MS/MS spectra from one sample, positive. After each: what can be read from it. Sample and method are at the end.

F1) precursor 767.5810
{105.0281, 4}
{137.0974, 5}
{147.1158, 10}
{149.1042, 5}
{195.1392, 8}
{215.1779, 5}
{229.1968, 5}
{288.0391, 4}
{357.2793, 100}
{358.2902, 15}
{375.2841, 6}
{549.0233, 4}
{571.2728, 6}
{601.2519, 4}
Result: C48H79O7+; most likely C48H78O7 as [M+H]+. No structure assigned. Likely class: Steroids and steroid derivatives. (p = 0.76). tR 4.7 min.
Ranked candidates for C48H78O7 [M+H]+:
  CC(CCC(=O)OC1CCC2(C)C(C1)CC(O)C1C2CCC2(C)C(C(C)CCC(=O)O)CCC12)C1CCC2C3C(O)CC4CC(O)CCC4(C)C3CCC12C, p=0.10
  CC(CCC(=O)OC1CCC2(C)C(C1)C(O)CC1C3CCC(C(C)CCC(=O)O)C3(C)CCC12)C1CCC2C3CC(O)C4CC(O)CCC4(C)C3CCC12C, p=0.03
  CC(CCC(=O)OC1CCC2(C)C(CCC3C2CC(O)C2(C)C(C(C)CCC(=O)O)CCC32)C1)C1CCC2C3CCC4CC(O)CCC4(C)C3CC(O)C12C, p=0.03
  other, p=0.84
Annotated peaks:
  147.1158 C11H15+
  357.2793 C24H37O2+

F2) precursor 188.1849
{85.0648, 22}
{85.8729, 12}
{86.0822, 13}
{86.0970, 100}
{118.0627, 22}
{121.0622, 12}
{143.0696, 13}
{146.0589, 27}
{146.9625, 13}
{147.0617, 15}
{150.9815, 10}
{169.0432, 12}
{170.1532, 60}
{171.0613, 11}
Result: Not annotated. tR 1.0 min.

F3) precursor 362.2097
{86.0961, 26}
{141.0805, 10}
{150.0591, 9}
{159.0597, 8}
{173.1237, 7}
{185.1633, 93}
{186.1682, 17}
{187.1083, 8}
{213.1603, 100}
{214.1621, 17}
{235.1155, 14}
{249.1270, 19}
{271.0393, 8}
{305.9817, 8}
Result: Ion formula probably C16H32N3O4S+. (p = 0.58). tR 2.3 min.
Ranked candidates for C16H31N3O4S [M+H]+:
  Leu-Val-Met, CSCCC(NC(=O)C(NC(=O)C(N)CC(C)C)C(C)C)C(=O)O, p=0.19
  Ile-Val-Met, CCC(C)C(N)C(=O)NC(C(=O)NC(CCSC)C(=O)O)C(C)C, p=0.10
  Val-Ile-Met, CCC(C)C(NC(=O)C(N)C(C)C)C(=O)NC(CCSC)C(=O)O, p=0.04
  other, p=0.67
Annotated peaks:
  86.0961 C5H12N+
  150.0591 C5H12NO2S+
  187.1083 C8H15N2O3+ loss of C8H17NOS
  213.1603 C11H21N2O2+ loss of C5H11NO2S
  235.1155 C14H19OS+ loss of C2H13N3O3
  249.1270 C10H21N2O3S+ loss of C6H11NO

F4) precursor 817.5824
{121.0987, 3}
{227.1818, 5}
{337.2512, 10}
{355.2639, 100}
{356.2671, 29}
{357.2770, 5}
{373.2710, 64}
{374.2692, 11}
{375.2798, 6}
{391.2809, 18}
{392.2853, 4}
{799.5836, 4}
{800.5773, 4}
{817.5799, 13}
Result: The ion is C48H81O10+. A better scan would help confirm this. tR 3.9 min.

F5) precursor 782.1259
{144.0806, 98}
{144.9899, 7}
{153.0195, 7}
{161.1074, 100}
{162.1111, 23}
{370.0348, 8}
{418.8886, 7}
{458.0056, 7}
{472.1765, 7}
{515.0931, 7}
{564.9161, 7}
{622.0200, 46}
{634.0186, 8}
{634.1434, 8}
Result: Fragments with one fitting formula: 161.1074 C10H13N2+, 144.0806 C10H10N+. tR 1.2 min.

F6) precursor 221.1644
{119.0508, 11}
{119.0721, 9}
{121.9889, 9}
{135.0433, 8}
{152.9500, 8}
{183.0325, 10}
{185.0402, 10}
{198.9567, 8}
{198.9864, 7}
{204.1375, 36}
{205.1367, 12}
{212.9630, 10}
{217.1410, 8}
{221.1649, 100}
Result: Ion formula probably C13H21N2O+. tR 1.7 min.

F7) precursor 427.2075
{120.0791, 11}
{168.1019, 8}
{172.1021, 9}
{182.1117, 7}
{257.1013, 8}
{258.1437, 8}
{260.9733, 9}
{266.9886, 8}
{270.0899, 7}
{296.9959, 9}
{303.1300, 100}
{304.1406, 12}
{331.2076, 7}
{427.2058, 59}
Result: No annotation. tR 2.9 min.

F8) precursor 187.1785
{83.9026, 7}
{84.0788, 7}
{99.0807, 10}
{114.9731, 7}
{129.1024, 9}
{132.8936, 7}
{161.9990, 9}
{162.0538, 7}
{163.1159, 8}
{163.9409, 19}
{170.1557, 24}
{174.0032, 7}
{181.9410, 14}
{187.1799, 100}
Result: Unknown. tR 1.8 min.

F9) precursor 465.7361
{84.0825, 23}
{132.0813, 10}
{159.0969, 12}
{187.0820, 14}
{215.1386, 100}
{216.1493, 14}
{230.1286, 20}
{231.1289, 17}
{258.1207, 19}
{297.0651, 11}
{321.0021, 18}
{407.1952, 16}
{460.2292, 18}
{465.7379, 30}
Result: Fragments with one fitting formula: 132.0813 C9H10N+. tR 2.4 min.

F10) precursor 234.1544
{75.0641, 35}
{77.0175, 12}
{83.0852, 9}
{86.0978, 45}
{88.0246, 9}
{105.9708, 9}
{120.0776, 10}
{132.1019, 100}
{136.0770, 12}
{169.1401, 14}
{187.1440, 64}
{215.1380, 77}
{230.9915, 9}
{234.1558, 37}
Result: Unassigned. tR 0.7 min.

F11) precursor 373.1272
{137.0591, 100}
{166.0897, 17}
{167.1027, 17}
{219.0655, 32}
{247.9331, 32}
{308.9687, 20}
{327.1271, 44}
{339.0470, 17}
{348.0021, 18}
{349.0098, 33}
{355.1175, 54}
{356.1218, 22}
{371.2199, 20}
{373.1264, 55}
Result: Ion formula probably C20H21O7+. Some main peaks are unassigned, so the spectrum may be mixed. tR 3.2 min.

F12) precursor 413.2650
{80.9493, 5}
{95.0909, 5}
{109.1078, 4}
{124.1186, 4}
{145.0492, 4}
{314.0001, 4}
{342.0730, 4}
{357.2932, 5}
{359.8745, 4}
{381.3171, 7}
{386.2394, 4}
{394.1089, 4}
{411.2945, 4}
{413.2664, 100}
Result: Ion formula probably C24H38NaO4+. A better scan would help confirm this. tR 5.0 min.

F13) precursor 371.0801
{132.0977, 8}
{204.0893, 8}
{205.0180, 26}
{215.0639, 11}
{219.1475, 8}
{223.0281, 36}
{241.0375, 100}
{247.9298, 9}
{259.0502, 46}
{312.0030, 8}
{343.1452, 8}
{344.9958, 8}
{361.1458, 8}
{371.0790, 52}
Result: Ion formula probably C19H16ClN2O4+. A better scan would help confirm this. (p = 0.60). tR 2.2 min.
Annotated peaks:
  241.0375 C10H10ClN2O3+ loss of C9H6O
  371.0790 C19H16ClN2O4+ precursor

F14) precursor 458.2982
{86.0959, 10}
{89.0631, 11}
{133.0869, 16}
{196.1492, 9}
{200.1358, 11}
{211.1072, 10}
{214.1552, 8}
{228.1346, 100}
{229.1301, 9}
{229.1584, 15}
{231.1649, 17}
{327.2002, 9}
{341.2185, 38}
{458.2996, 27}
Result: Ion formula probably C21H40N5O6+. A better scan would help confirm this. (p = 0.75). tR 2.5 min.
Annotated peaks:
  86.0959 C5H12N+
  211.1072 C10H15N2O3+
  214.1552 C10H20N3O2+
  228.1346 C10H18N3O3+
  229.1301 C9H17N4O3+
  229.1584 C16H21O+
  341.2185 C16H29N4O4+ loss of C5H11NO2
  458.2996 C21H40N5O6+ precursor

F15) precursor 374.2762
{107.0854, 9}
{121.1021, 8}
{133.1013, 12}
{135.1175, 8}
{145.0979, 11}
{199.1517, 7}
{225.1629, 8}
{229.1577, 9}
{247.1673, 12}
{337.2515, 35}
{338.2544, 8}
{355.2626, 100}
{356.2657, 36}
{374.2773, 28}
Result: Fragments with one fitting formula: 135.1175 C10H15+, 133.1013 C10H13+, 107.0854 C8H11+. tR 3.7 min.

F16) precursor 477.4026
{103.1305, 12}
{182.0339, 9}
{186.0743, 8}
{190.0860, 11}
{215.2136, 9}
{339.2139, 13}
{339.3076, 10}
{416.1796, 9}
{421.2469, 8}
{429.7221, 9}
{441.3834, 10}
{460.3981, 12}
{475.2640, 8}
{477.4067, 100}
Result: Ion formula probably C29H53N2O3+. A better scan would help confirm this. tR 4.3 min.

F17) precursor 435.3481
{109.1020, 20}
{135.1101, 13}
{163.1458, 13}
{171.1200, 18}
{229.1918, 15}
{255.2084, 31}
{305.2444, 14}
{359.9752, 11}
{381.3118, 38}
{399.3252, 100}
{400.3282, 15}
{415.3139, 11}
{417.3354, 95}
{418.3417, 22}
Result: The ion is C27H47O4+. A better scan would help confirm this. tR 4.6 min.

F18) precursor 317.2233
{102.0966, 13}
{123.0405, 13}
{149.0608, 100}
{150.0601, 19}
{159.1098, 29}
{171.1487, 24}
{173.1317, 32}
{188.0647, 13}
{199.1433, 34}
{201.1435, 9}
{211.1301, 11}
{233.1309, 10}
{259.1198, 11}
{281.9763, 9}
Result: Fragments with one fitting formula: 173.1317 C13H17+. tR 1.9 min.

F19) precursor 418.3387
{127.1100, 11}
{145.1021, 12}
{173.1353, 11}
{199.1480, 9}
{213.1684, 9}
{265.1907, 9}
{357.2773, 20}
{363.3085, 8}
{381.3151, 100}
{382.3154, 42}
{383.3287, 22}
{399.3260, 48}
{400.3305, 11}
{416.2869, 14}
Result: No annotation. tR 4.7 min.

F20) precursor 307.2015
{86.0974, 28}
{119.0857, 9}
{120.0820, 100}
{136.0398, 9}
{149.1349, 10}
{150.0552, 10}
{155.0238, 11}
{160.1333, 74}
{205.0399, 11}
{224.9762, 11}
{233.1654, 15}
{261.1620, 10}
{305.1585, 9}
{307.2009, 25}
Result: Ion formula probably C17H27N2O3+. tR 3.4 min.

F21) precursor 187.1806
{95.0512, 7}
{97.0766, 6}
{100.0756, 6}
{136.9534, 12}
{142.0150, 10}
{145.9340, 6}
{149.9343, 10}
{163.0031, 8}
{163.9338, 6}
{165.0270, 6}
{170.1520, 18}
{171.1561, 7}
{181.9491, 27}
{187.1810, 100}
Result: The ion is C10H23N2O+. A better scan would help confirm this. tR 1.8 min.

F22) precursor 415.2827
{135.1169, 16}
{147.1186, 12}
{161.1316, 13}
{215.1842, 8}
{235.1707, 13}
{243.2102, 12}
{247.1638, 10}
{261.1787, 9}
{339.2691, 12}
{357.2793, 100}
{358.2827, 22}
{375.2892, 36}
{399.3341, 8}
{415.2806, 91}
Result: Tentatively ChenoDeoxyCholic acid, CC(CCC(=O)O)C1CCC2C3C(O)CC4CC(O)CCC4(C)C3CCC12C or a related isomer (C24H40O4, [M+Na]+). Likely class: Steroids and steroid derivatives. (p = 0.56). tR 4.9 min.
Annotated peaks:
  135.1169 C10H15+
  161.1316 C12H17+
  243.2102 C18H27+ loss of C6H13NaO4
  339.2691 C24H35O+ loss of H5NaO3
  357.2793 C24H37O2+ loss of H3NaO2
  375.2892 C24H39O3+ loss of HNaO
  415.2806 C24H40NaO4+ precursor

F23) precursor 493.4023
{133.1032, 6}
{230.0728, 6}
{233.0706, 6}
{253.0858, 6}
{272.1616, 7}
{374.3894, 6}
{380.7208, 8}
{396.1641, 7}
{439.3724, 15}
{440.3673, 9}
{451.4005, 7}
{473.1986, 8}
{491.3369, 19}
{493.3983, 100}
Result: Precursor loses 3 H2O to 439.3724. tR 3.8 min.

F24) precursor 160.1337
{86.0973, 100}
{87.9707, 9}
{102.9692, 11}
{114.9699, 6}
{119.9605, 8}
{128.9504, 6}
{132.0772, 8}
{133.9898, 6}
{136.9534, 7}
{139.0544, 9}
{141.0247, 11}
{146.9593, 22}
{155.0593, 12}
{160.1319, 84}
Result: The ion is C8H18NO2+. A better scan would help confirm this. (p = 0.94). tR 1.9 min.
Annotated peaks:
  86.0973 C5H12N+ loss of C3H6O2
  160.1319 C8H18NO2+ precursor

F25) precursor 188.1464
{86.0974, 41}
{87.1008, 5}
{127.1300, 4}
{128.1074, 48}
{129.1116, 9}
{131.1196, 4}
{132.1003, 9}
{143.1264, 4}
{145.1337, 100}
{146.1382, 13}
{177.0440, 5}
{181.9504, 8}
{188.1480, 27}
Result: No annotation. tR 0.7 min.

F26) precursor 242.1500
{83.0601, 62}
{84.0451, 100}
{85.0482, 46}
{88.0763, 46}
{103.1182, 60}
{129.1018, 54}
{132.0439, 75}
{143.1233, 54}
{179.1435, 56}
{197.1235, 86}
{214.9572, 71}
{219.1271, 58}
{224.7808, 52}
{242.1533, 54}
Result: Ion formula probably C11H20N3O3+. This ion alone may not settle the call. tR 0.6 min.

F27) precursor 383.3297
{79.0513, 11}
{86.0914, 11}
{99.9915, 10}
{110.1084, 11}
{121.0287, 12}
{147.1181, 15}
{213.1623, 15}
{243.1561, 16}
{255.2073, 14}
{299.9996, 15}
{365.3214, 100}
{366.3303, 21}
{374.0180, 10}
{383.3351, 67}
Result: Candidate ion formulas, none certain: C27H43O+ (26% of fragment height). tR 4.6 min.

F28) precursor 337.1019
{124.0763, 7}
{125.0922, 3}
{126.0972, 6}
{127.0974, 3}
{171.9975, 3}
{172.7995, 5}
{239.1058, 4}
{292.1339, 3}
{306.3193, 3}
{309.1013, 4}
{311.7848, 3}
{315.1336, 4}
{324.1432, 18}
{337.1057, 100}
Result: Fragments with one fitting formula: 127.0974 C5H11N4+, 124.0763 C7H10NO+. tR 3.6 min.

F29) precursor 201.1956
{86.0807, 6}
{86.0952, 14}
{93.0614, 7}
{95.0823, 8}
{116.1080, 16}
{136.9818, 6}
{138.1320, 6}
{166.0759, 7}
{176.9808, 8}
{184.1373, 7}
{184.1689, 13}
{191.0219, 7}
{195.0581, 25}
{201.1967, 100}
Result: The ion is C11H25N2O+. A better scan would help confirm this. tR 2.2 min.

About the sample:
Sample origin: Homo sapiens
MS platform: impact
This injection: clinical group: healthy; material: feces; extract: ethanol-water (9:1); time: day 12; method: C18 reverse phase, ESI positive, Maxis Impact HD
Study: Malawi Legume Study
